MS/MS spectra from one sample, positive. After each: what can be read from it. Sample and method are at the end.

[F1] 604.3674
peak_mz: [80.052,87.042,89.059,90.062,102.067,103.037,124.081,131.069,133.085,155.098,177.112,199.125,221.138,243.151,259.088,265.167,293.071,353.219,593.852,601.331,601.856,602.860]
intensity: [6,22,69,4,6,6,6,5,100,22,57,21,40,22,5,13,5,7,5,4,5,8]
label: [null,"C4H7O2+","C4H9O2+",null,null,"C4H7O3+",null,"C6H11O3+","C6H13O3+",null,"C8H17O4+",null,"C10H21O5+",null,null,null,null,null,null,null,null,null]
Result: Best ion formula, uncertain: C30H54NO11+. A better scan would help confirm this. Confidence 0.85. Retention 215 s.

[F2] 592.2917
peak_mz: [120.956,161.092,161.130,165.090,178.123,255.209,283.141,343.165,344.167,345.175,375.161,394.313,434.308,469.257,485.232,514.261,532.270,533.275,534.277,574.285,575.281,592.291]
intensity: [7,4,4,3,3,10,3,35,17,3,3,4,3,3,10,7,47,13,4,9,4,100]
label: [null,"C9H14NaO+",null,"C10H13O2+","C11H16NO+","C19H27+",null,null,null,null,"C21H27O4S+",null,null,null,null,"C29H40NO5S+",null,null,null,null,null,"C29H47NNaO8S+ precursor"]
Result: Ion C29H47NNaO8S+, likely [M+Na]+ of C29H47NO8S; structure open. Class: Steroids and steroid derivatives. Another ion of the same compound would help confirm this. Confidence 0.84. Retention 223 s.

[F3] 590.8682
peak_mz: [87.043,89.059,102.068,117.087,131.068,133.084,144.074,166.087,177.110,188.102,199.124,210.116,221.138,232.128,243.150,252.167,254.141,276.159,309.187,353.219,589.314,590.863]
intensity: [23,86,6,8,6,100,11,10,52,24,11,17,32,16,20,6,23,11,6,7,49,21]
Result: By mass alone: 89.059 C4H9O2+, 87.043 C4H7O2+. Often a marker: 89.059 (polyethylene glycol unit); isomers are possible. No confident formula. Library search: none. Retention 213 s.

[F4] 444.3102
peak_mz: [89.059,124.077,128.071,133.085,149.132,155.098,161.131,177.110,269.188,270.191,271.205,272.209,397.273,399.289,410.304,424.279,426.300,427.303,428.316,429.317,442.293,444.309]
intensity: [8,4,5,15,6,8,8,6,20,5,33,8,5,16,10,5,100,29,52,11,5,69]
label: [null,null,"C6H10NO2+",null,"C11H17+",null,"C12H17+",null,"C19H25O+",null,"C19H27O+",null,"C26H37O3+","C26H39O3+",null,null,"C27H40NO3+",null,null,null,null,"C27H42NO4+ precursor"]
Result: Best ion formula, uncertain: C27H42NO4+. Confidence 0.67. Retention 221 s.

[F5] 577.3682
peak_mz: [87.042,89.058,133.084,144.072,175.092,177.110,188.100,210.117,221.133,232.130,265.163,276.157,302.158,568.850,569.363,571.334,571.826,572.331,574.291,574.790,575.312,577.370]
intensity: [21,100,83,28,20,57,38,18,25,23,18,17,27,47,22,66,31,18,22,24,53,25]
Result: By mass alone: 89.058 C4H9O2+. Often a marker: 89.058 (polyethylene glycol unit); isomers are possible. No confident formula. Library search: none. Retention 212 s.

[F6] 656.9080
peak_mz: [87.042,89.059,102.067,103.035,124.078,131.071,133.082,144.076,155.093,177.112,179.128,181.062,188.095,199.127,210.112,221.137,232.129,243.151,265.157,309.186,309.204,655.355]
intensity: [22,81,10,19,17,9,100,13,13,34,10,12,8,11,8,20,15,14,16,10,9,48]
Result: By mass alone: 89.059 C4H9O2+, 87.042 C4H7O2+. Often a marker: 89.059 (polyethylene glycol unit); isomers are possible. No confident formula. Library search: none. Retention 220 s.

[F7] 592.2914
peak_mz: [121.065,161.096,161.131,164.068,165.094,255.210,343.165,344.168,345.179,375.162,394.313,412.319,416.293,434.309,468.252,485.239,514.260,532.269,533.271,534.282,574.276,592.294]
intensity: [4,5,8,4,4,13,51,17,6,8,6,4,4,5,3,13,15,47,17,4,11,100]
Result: Losses from the precursor: H2O to 574.276, C2H4O2 to 532.269. By mass alone: 121.065 C8H9O+. No confident formula. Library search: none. Retention 222 s.

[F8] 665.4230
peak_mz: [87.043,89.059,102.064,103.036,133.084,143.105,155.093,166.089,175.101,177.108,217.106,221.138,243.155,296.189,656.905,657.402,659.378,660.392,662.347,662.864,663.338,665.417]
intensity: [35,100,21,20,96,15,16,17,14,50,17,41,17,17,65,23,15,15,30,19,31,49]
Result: Best ion formula, uncertain: C32H66KO11+. A better scan would help confirm this. Retention 220 s.

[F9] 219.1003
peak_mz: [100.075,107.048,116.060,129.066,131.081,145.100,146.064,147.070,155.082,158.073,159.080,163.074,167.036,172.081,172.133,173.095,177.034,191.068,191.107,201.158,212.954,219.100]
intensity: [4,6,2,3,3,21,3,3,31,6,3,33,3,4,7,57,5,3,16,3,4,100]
label: [null,"C7H7O+",null,null,null,"C11H13+",null,null,null,null,"C11H11O+","C10H11O2+",null,null,null,"C12H13O+",null,"C11H11O3+",null,null,null,"C13H15O3+ precursor"]
Result: Ion C13H15O3+, likely [M+H]+ of C13H14O3; structure open. A better scan would help confirm this. Confidence 0.92. Retention 216 s.
Candidates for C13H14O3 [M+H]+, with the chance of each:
2-(2-methyl-3-oxo-1,2-dihydroinden-5-yl)propanoic acid, CC1Cc2ccc(C(C)C(=O)O)cc2C1=O 0.11
other 0.89

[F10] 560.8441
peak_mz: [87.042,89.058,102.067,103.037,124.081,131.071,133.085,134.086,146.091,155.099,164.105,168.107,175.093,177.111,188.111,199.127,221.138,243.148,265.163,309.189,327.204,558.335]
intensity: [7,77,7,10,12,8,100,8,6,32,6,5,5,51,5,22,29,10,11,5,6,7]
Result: By mass alone: 146.091 C5H12N3O2+, 103.037 C4H7O3+, 89.058 C4H9O2+. Often a marker: 89.058 (polyethylene glycol unit); isomers are possible. No confident formula. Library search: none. Retention 212 s.

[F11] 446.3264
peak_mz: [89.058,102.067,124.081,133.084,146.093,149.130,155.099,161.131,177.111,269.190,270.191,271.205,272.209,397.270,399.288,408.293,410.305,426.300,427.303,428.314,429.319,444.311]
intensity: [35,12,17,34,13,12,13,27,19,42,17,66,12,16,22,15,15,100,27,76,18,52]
label: [null,null,null,null,null,null,null,"C12H17+",null,null,null,"C19H27O+",null,"C26H37O3+","C26H39O3+",null,"C27H40NO2+",null,null,"C27H42NO3+",null,null]
Result: Best ion formula, uncertain: C27H44NO4+. Confidence 0.63. Retention 220 s.

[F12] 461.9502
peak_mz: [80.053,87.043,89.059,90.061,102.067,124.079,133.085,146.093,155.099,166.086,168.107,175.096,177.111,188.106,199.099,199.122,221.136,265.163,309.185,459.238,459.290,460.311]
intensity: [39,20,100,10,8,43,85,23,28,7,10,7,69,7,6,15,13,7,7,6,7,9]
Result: By mass alone: 89.059 C4H9O2+, 87.043 C4H7O2+. Often a marker: 89.059 (polyethylene glycol unit); isomers are possible. Tentative formulas, best first: C13H18BrKN3O4S2+ (score 0.35, explains 57%). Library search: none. Retention 222 s.

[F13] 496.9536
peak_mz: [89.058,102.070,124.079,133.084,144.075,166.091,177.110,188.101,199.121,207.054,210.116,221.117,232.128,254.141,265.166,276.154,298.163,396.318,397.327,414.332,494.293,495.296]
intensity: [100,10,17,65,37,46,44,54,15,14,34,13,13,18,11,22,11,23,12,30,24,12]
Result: By mass alone: 144.075 C5H10N3O2+, 89.058 C4H9O2+. Often a marker: 89.058 (polyethylene glycol unit); isomers are possible. No confident formula. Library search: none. Retention 223 s.

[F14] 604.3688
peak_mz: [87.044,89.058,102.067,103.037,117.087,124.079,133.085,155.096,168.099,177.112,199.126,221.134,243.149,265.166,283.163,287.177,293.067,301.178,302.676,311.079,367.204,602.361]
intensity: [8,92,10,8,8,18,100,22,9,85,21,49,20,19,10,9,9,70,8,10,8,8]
label: ["C4H7O2+","C4H9O2+",null,"C4H7O3+",null,null,"C6H13O3+",null,null,"C8H17O4+",null,null,null,null,null,"C22H23+",null,"C19H25O3+",null,null,null,null]
Result: Best ion formula, uncertain: C30H54NO11+. A better scan would help confirm this. Confidence 0.82. Retention 216 s.

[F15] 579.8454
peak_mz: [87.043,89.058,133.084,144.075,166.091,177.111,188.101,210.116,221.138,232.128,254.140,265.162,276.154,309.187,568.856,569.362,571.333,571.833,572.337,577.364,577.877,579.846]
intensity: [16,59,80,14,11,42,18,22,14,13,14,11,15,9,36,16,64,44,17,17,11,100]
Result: By mass alone: 144.075 C5H10N3O2+, 89.058 C4H9O2+, 87.043 C4H7O2+. Often a marker: 89.058 (polyethylene glycol unit); isomers are possible. No confident formula. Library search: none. Retention 212 s.

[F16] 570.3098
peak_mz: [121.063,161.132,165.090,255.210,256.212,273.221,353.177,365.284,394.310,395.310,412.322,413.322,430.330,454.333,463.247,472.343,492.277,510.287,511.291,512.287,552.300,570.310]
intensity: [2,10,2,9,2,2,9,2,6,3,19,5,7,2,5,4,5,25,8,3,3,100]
label: ["C8H9O+","C12H17+","C10H13O2+",null,null,null,"C19H29O4S+",null,null,"C24H43O4+",null,null,null,"C26H48NO3S+","C26H39O5S+",null,"C27H42NO5S+","C27H44NO6S+",null,null,null,"C29H48NO8S+ precursor"]
Result: Ion C29H48NO8S+, likely [M+H]+ of C29H47NO8S; structure open. Class: Steroids and steroid derivatives. Confidence 0.90. Retention 224 s.

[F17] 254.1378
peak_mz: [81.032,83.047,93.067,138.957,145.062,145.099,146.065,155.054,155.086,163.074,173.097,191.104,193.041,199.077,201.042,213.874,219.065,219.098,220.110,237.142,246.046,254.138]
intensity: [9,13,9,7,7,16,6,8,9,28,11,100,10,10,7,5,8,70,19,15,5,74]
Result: The ion is C13H20NO4+. A better scan would help confirm this. Retention 214 s.

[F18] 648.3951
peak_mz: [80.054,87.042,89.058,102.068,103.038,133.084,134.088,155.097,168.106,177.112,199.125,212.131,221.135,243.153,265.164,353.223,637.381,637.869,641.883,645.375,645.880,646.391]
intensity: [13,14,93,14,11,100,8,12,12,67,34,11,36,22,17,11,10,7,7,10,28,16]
label: [null,null,"C4H9O2+",null,"C4H7O3+","C6H13O3+",null,null,null,"C8H17O4+",null,null,"C10H21O5+",null,"C12H25O6+","C27H29+",null,null,null,null,null,null]
Result: Best ion formula, uncertain: C32H58NO12+. A better scan would help confirm this. Confidence 0.80. Retention 219 s.

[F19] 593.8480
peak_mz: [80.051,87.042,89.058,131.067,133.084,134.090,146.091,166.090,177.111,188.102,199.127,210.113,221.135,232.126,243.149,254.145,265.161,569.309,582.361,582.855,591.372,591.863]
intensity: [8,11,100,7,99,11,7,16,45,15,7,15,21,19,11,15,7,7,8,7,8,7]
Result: By mass alone: 89.058 C4H9O2+, 87.042 C4H7O2+. Often a marker: 89.058 (polyethylene glycol unit); isomers are possible. No confident formula. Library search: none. Retention 214 s.

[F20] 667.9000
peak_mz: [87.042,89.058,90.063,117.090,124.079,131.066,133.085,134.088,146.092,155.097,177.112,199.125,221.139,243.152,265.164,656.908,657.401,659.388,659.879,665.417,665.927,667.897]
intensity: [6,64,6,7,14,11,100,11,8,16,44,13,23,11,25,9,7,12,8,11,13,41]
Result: By mass alone: 89.058 C4H9O2+, 87.042 C4H7O2+. Often a marker: 89.058 (polyethylene glycol unit); isomers are possible. No confident formula. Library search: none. Retention 220 s.

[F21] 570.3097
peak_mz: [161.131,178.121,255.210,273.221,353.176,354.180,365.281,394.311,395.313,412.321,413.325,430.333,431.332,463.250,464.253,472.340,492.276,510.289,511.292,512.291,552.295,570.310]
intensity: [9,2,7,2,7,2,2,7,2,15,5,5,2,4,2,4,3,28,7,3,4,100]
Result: Ion C29H48NO8S+, likely [M+H]+ of C29H47NO8S; structure open. Retention 223 s.

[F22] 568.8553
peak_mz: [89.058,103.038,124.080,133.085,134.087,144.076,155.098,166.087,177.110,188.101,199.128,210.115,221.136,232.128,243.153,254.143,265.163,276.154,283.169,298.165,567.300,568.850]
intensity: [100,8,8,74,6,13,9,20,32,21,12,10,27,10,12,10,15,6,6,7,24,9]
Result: By mass alone: 103.038 C4H7O3+, 89.058 C4H9O2+. Often a marker: 89.058 (polyethylene glycol unit); isomers are possible. No confident formula. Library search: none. Retention 212 s.

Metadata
Source: Homo sapiens
Instrument: maXis impact HD
Run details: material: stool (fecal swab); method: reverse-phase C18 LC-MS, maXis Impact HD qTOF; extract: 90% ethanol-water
Dataset: American Gut Phase 1 - Metabolomics
Tags: human, stool, fecal, metabolome
